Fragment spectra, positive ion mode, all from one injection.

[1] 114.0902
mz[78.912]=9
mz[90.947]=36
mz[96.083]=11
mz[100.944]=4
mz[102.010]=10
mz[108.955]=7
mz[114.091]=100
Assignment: Likely inorganic or metal-containing ion. This scan alone may not settle the call. Retention time: 1.9 min.

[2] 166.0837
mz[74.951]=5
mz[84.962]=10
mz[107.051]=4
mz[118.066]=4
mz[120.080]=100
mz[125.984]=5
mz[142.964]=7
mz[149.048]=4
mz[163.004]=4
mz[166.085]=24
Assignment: Tentative composition C7H13NNaO2+. This scan alone may not settle the call. Retention time: 0.9 min.

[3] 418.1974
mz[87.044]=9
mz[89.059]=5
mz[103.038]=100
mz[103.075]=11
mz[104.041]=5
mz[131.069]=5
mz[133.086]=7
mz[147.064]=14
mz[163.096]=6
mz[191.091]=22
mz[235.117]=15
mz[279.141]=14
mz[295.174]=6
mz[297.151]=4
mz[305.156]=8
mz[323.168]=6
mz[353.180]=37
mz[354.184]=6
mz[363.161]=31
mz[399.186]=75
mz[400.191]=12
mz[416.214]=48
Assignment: Tentative composition C21H28N3O6+. Retention time: 2.7 min.

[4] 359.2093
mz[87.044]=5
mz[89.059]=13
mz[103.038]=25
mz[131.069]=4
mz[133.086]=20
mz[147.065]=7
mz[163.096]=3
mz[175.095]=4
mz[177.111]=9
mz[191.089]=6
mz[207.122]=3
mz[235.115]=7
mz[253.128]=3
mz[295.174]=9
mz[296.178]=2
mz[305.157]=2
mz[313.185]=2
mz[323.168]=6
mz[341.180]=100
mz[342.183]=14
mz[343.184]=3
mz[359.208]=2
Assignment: Reads as magnesium adduct ion (MgC17H35O4S+). Retention time: 2.5 min.

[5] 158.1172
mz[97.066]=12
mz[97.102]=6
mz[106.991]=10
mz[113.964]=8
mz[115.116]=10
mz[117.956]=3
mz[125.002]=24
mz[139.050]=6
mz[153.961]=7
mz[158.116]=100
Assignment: Tentative composition C8H16NO2+. Retention time: 2.4 min.

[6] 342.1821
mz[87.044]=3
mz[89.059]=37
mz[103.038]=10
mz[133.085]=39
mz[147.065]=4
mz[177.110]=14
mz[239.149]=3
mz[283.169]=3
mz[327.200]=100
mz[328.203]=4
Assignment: Reads as magnesium adduct ion (MgC18H28N3S+). Retention time: 2.5 min.

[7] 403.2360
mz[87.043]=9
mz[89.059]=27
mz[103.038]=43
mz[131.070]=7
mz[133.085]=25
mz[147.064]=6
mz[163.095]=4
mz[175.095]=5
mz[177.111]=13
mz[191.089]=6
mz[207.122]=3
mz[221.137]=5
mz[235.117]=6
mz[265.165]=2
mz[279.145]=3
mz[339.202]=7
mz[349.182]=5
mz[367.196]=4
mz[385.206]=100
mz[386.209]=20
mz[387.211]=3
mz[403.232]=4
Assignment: Reads as magnesium adduct ion (MgC14H36N4O6Na+). Retention time: 2.7 min.

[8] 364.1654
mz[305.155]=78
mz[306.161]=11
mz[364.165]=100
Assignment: Tentative composition C21H22N3O3+. This scan alone may not settle the call. Retention time: 2.5 min.

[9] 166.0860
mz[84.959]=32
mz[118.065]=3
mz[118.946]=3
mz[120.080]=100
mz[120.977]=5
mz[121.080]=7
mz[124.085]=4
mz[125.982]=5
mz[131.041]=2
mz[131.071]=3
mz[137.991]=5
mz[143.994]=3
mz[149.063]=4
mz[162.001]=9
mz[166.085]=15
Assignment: Losses from the precursor: CH2O2 to 120.080. C9H11NO2, seen as [M+H]+; assigned to Phenylalanine, NC(Cc1ccccc1)C(=O)O. Class: Carboxylic acids and derivatives. This scan alone may not settle the call. Retention time: 0.8 min.
Possible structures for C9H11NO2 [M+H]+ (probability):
- Phenylalanine, NC(Cc1ccccc1)C(=O)O (0.91)
- other (0.09)

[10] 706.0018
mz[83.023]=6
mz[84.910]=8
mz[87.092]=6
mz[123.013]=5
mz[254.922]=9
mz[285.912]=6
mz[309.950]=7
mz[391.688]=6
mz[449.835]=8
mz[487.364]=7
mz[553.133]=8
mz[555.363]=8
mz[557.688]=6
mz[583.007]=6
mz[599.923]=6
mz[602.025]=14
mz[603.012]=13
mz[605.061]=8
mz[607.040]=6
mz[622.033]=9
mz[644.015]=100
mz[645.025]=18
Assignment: By mass alone: 87.092 C4H11N2+, 83.023 C3H3N2O+. Retention time: 1.3 min.

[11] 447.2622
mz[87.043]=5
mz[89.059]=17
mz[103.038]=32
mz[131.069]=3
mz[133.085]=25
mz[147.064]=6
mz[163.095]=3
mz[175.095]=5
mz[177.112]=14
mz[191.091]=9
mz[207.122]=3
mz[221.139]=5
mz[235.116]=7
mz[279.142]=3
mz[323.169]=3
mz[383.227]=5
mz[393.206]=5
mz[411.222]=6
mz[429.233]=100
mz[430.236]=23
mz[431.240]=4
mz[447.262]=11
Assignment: By mass alone: 89.059 C4H9O2+, 87.043 C4H7O2+. Retention time: 2.7 min.

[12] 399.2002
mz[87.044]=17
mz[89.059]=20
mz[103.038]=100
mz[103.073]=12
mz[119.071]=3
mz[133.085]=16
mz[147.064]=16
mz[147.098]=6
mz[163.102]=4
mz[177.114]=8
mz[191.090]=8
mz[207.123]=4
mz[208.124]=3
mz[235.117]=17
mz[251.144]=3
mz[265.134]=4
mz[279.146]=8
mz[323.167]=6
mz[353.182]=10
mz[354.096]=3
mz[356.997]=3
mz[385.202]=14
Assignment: Tentative composition C20H31O8+. This scan alone may not settle the call. Retention time: 2.7 min.

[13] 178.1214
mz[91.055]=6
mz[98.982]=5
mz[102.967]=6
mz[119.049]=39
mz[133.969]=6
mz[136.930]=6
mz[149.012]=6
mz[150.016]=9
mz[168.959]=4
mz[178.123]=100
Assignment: Composition C11H16NO+; not identified further. This scan alone may not settle the call. Retention time: 1.9 min.

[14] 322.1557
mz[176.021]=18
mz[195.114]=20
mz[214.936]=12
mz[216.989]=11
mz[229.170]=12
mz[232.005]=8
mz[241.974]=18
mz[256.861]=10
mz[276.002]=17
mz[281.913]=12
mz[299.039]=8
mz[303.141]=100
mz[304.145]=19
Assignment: Tentative composition C19H20N3O2+. This scan alone may not settle the call. Retention time: 2.2 min.

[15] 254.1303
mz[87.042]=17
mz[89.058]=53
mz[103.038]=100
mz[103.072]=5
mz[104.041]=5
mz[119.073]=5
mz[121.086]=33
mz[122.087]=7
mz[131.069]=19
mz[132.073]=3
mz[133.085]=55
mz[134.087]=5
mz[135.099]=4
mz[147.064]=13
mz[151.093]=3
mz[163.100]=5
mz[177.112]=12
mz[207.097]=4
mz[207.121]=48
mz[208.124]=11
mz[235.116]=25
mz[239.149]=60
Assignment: Reads as magnesium adduct ion (MgC8H21N3O3Na+). Retention time: 2.1 min.

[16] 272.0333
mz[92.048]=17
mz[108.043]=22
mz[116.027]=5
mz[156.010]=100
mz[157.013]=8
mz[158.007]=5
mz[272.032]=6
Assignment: Ranked ion formulas (unconfirmed): C9H10N3O5S+, score 0.81. If right, neutral C9H9N3O5S, [M+H]+. Retention time: 2.7 min.

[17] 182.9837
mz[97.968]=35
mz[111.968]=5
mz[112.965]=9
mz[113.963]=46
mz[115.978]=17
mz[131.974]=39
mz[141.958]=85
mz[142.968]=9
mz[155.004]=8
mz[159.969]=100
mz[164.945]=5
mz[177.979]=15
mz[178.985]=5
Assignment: Likely inorganic or metal-containing ion. Retention time: 1.0 min.

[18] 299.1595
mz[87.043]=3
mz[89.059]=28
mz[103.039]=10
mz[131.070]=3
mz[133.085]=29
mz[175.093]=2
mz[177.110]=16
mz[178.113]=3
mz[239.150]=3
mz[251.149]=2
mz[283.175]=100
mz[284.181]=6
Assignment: By mass alone: 103.039 C4H7O3+, 89.059 C4H9O2+. Retention time: 2.3 min.

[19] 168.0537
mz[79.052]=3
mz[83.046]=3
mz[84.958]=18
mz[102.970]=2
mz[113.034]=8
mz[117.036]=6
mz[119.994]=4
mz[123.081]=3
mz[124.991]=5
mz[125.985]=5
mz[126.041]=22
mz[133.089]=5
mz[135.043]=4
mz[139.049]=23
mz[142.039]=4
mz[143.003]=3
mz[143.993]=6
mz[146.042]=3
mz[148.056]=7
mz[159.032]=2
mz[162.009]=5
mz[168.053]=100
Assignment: By mass alone: 113.034 C4H5N2O2+. Retention time: 2.3 min.

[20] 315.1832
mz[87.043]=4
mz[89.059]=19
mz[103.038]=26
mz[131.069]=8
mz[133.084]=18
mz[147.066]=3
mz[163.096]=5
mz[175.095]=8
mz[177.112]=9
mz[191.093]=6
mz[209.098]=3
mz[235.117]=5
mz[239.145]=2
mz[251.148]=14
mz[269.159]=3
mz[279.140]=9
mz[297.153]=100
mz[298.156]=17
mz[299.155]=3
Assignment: Reads as magnesium adduct ion (MgC15H31O3S+). Retention time: 2.3 min.

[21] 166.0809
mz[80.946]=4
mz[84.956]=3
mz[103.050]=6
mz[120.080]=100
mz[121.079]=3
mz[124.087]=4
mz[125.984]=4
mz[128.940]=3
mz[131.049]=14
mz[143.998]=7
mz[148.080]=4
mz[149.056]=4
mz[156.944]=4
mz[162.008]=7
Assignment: By mass alone: 103.050 C3H7N2O2+. Retention time: 0.9 min.

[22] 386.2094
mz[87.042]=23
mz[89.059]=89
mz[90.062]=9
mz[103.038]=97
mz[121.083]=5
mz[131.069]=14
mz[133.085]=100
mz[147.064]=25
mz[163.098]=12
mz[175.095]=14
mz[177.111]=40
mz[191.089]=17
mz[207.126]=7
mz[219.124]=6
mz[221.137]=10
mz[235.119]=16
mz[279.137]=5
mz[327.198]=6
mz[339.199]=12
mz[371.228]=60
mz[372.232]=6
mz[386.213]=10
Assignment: Reads as magnesium adduct ion (MgC13H34N2O9+). Retention time: 2.7 min.

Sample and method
Source: Homo sapiens
Acquired on: maXis impact HD
Method: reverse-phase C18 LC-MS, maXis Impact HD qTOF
Material: stool (fecal swab)
Extract: 90% ethanol-water
Data set: American Gut Phase 1 - Metabolomics
Repository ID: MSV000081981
